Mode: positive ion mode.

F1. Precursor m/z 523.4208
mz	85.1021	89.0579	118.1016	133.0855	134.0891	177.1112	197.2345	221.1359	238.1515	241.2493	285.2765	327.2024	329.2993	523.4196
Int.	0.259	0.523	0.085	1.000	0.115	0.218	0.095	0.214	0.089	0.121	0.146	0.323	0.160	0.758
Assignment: Likely formula C28H58O8 ([M+H]+, ion C28H59O8+). RT 427 s.

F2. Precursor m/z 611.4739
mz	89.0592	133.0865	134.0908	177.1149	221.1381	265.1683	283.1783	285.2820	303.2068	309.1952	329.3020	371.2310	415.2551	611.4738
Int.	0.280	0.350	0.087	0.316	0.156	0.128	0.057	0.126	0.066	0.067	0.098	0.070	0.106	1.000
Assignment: Ion formula probably C32H67O10+. A better scan would help confirm this. RT 424 s.

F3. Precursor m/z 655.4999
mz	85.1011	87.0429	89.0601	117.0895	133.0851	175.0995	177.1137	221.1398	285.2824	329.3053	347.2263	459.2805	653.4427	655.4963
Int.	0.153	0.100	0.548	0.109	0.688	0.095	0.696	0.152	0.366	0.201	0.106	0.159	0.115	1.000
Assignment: Likely formula C34H70O11 ([M+H]+, ion C34H71O11+). Likely class: Organooxygen compounds. RT 422 s.
Candidates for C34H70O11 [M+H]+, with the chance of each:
  47% CCCCCCCCCCCCCCOCCOCCOCCOCCOCCOCCOCCOCCOCCOCCO
  53% something else
Assigned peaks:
  85.1011 C6H13+
  87.0429 C4H7O2+
  89.0601 C4H9O2+
  133.0851 C6H13O3+
  329.3053 C20H41O3+
  459.2805 C20H43O11+
  655.4963 C34H71O11+ precursor

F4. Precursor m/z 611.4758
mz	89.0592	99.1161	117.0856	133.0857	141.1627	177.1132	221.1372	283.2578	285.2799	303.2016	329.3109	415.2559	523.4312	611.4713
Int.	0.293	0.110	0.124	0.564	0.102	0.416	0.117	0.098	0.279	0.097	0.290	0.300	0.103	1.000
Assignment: Ion formula probably C32H67O10+. A better scan would help confirm this. RT 425 s.

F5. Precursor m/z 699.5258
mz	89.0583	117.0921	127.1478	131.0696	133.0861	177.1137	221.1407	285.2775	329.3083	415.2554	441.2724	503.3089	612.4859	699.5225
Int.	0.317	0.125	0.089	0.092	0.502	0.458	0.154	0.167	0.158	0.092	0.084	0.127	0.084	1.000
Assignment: Ion formula probably C36H75O12+. A better scan would help confirm this. RT 420 s.

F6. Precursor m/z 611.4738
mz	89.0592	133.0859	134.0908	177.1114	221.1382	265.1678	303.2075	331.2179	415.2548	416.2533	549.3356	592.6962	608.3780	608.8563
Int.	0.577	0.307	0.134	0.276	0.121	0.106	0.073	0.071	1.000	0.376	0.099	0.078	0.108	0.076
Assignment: Ion formula probably C32H67O10+. RT 419 s.
Candidates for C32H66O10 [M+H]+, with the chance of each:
  39% CCCCCCCCCCCCCCOCCOCCOCCOCCOCCOCCOCCOCCOCCO
  3% CC(C)(C)OCCCCCCCCCCCCOCCOCCOCCOCCOCCOCCOCCOCCO
  58% something else
Assigned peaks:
  89.0592 C4H9O2+
  133.0859 C6H13O3+
  177.1114 C8H17O4+
  221.1382 C10H21O5+
  415.2548 C18H39O10+

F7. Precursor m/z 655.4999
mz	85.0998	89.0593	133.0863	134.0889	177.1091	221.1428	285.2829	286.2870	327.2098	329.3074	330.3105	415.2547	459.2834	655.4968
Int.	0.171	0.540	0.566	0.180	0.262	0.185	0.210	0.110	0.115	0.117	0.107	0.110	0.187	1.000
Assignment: Ion formula probably C34H71O11+. A better scan would help confirm this. RT 421 s.

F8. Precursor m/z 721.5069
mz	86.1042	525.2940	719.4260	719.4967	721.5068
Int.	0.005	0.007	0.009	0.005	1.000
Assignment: Ion formula probably C36H74NaO12+. Another ion of the same compound would help confirm this. RT 416 s.

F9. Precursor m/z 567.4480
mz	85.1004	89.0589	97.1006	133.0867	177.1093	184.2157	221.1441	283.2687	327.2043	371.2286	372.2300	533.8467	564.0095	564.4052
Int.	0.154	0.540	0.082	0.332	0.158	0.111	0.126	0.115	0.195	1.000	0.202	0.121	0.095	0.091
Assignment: Likely formula C30H62O9 ([M+H]+, ion C30H63O9+). A better scan would help confirm this. RT 418 s.
Candidates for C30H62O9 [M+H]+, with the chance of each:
  32% CCCCCCCCCCCCCCOCCOCCOCCOCCOCCOCCOCCOCCO
  68% something else
Assigned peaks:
  85.1004 C6H13+
  89.0589 C4H9O2+
  97.1006 C7H13+
  371.2286 C16H35O9+

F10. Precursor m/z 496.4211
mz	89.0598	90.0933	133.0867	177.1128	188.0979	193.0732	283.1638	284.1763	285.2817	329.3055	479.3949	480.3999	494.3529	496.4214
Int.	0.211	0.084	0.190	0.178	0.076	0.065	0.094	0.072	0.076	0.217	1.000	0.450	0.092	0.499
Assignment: Ion formula probably C26H58NO7+. RT 427 s.
Candidates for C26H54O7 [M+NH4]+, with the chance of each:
  22% 3,6,9,12,15,18-Hexaoxadotriacontan-1-ol, CCCCCCCCCCCCCCOCCOCCOCCOCCOCCOCCO
  78% something else
Assigned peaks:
  479.3949 C26H55O7+ loss of NH3
  496.4214 C26H58NO7+ precursor

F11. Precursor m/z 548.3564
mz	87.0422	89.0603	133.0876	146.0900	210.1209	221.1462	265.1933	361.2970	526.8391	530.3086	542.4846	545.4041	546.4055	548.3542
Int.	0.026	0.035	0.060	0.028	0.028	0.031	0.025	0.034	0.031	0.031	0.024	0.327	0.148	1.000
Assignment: Formula: undetermined. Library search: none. RT 413 s.

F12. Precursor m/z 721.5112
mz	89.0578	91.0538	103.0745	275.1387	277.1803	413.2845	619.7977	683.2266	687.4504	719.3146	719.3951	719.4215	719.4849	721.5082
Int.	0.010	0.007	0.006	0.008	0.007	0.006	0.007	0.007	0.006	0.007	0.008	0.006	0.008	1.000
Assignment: Ion formula probably C36H74NaO12+. Another ion of the same compound would help confirm this. RT 413 s.

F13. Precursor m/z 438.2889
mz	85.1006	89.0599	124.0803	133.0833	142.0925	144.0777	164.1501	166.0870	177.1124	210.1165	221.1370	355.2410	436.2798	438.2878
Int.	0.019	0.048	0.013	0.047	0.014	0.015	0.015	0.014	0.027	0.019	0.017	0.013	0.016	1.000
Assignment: Low-mass fragments fit 89.0599 C4H9O2+, 85.1006 C6H13+. Often a marker: 89.0599 (polyethylene glycol unit); isomers are possible. Formula: undetermined. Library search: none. RT 411 s.

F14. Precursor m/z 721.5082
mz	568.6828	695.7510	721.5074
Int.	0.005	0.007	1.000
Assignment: Ion formula probably C36H74NaO12+. Another ion of the same compound would help confirm this. RT 414 s.

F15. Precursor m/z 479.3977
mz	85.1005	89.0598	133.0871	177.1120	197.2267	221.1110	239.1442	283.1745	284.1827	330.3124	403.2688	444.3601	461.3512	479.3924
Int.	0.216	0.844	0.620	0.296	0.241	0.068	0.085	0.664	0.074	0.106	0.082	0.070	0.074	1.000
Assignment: Low-mass fragments fit 89.0598 C4H9O2+, 85.1005 C6H13+. Often a marker: 89.0598 (polyethylene glycol unit); isomers are possible. Formula: undetermined. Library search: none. RT 429 s.

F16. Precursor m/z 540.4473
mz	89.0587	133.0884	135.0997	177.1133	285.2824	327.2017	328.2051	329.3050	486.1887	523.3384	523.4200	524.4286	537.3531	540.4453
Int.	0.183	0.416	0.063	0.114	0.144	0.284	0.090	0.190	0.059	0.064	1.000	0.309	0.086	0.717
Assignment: Ion formula probably C28H62NO8+. A better scan would help confirm this. RT 426 s.
Assigned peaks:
  327.2017 C14H31O8+
  523.4200 C28H59O8+ loss of NH3
  540.4453 C28H62NO8+ precursor

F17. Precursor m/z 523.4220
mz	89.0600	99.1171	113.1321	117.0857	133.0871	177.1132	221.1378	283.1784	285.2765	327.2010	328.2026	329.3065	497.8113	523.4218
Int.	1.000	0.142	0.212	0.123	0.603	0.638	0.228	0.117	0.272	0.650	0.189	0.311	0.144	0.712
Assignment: Ion formula probably C28H59O8+. A better scan would help confirm this. RT 426 s.

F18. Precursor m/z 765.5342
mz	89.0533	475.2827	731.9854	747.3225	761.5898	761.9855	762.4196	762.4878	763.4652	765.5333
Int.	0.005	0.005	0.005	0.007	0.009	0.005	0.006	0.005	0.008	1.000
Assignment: Ion formula probably C38H78NaO13+. Another ion of the same compound would help confirm this. RT 413 s.

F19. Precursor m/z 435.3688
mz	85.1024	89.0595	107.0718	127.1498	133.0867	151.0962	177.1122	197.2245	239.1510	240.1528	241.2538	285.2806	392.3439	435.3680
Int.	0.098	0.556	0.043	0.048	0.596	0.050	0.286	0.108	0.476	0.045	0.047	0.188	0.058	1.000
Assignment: Likely formula C24H50O6 ([M+H]+, ion C24H51O6+). A better scan would help confirm this. RT 428 s.
Candidates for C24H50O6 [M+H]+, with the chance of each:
  31% CCCCCCCCCCCCCCOCCOCCOCCOCCOCCO
  14% CCCCCCCCOCCOCCOCCOCCOCCOCCCCCC
  55% something else
Assigned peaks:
  151.0962 C6H15O4+
  435.3680 C24H51O6+ precursor

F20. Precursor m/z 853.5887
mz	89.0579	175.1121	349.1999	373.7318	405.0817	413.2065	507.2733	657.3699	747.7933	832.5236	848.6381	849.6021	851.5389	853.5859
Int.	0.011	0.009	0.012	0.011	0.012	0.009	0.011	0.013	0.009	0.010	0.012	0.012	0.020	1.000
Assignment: Ion formula probably C42H86NaO15+. Another ion of the same compound would help confirm this. RT 412 s.

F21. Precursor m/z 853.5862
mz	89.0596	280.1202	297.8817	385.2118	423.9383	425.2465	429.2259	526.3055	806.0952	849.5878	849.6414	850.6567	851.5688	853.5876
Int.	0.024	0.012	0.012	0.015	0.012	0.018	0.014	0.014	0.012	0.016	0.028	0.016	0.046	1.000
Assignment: Ion formula probably C42H86NaO15+. Another ion of the same compound would help confirm this. RT 414 s.

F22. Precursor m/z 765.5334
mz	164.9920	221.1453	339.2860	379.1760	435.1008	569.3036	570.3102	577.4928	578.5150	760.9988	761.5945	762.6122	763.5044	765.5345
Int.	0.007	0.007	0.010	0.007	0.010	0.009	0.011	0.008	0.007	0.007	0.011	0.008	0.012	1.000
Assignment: Ion formula probably C38H78NaO13+. Another ion of the same compound would help confirm this. RT 412 s.

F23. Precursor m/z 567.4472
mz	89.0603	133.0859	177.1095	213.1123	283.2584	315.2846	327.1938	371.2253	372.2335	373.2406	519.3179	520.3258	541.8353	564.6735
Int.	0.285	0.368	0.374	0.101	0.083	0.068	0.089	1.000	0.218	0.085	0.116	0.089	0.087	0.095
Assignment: Likely formula C30H62O9 ([M+H]+, ion C30H63O9+). RT 420 s.
Candidates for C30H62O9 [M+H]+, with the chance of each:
  39% CCCCCCCCCCCCCCOCCOCCOCCOCCOCCOCCOCCOCCO
  7% CC(C)(C)OCCCCCCCCCCCCOCCOCCOCCOCCOCCOCCOCCO
  54% something else
Assigned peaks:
  89.0603 C4H9O2+
  133.0859 C6H13O3+
  213.1123 C11H17O4+
  371.2253 C16H35O9+

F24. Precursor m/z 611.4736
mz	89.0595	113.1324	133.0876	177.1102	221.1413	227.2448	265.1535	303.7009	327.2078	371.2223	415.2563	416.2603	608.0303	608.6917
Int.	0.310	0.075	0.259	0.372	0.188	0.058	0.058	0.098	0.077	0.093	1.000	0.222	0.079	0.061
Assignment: Ion formula probably C32H67O10+. A better scan would help confirm this. RT 418 s.

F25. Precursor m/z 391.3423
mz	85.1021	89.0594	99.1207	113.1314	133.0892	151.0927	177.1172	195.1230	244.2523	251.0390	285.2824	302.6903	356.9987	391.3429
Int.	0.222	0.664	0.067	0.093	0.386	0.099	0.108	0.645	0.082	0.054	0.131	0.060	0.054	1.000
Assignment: Likely formula C22H46O5 ([M+H]+, ion C22H47O5+). A better scan would help confirm this. RT 428 s.
Candidates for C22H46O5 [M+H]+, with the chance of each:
  30% 2-[2-[2-(2-tetradecoxyethoxy)ethoxy]ethoxy]ethanol, CCCCCCCCCCCCCCOCCOCCOCCOCCO
  6% 1-[2-[2-[2-(2-hexoxyethoxy)ethoxy]ethoxy]ethoxy]octane, CCCCCCCCOCCOCCOCCOCCOCCCCCC
  5% 2-[2-[2-(2-tetradecan-6-yloxyethoxy)ethoxy]ethoxy]ethanol, CCCCCCCCC(CCCCC)OCCOCCOCCOCCO
  4% 1-[2-[2-[2-(2-heptoxyethoxy)ethoxy]ethoxy]ethoxy]heptane, CCCCCCCOCCOCCOCCOCCOCCCCCCC
  4% 3-[2-[2-(2-tridecoxyethoxy)ethoxy]ethoxy]propan-1-ol, CCCCCCCCCCCCCOCCOCCOCCOCCCO
  51% something else
Assigned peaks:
  113.1314 C8H17+
  195.1230 C8H19O5+
  391.3429 C22H47O5+ precursor

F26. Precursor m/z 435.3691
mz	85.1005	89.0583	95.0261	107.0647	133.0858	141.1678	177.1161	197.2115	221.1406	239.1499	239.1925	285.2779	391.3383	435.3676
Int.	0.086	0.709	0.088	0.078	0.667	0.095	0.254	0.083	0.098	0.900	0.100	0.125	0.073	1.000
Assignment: The ion is C24H51O6+. A better scan would help confirm this. RT 429 s.

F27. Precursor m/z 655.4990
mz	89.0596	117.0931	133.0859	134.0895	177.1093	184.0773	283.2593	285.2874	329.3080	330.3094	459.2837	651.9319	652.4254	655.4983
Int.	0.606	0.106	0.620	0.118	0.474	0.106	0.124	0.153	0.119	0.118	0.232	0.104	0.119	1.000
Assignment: Likely formula C34H70O11 ([M+H]+, ion C34H71O11+). RT 423 s.

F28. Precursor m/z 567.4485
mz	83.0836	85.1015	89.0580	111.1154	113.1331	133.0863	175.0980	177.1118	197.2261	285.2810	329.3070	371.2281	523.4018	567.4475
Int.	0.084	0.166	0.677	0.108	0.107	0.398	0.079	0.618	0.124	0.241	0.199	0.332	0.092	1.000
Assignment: Likely formula C30H62O9 ([M+H]+, ion C30H63O9+). A better scan would help confirm this. RT 425 s.
Candidates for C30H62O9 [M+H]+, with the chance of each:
  32% CCCCCCCCCCCCCCOCCOCCOCCOCCOCCOCCOCCOCCO
  68% something else
Assigned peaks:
  85.1015 C6H13+
  113.1331 C8H17+
  133.0863 C6H13O3+
  177.1118 C8H17O4+
  197.2261 C14H29+
  371.2281 C16H35O9+
  567.4475 C30H63O9+ precursor

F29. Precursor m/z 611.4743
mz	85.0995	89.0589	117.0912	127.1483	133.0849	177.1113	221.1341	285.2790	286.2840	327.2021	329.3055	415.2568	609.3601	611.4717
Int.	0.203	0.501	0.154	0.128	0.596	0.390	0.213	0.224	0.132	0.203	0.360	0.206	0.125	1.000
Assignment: Tentatively CCCCCCCCCCCCCCOCCOCCOCCOCCOCCOCCOCCOCCOCCO or a related isomer (C32H66O10, [M+H]+). Likely class: Organooxygen compounds. RT 423 s.
Candidates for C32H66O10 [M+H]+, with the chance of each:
  70% CCCCCCCCCCCCCCOCCOCCOCCOCCOCCOCCOCCOCCOCCO
  30% something else
Assigned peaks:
  89.0589 C4H9O2+
  117.0912 C6H13O2+
  127.1483 C9H19+
  133.0849 C6H13O3+
  177.1113 C8H17O4+
  285.2790 C18H37O2+
  327.2021 C14H31O8+
  329.3055 C20H41O3+
  611.4717 C32H67O10+ precursor
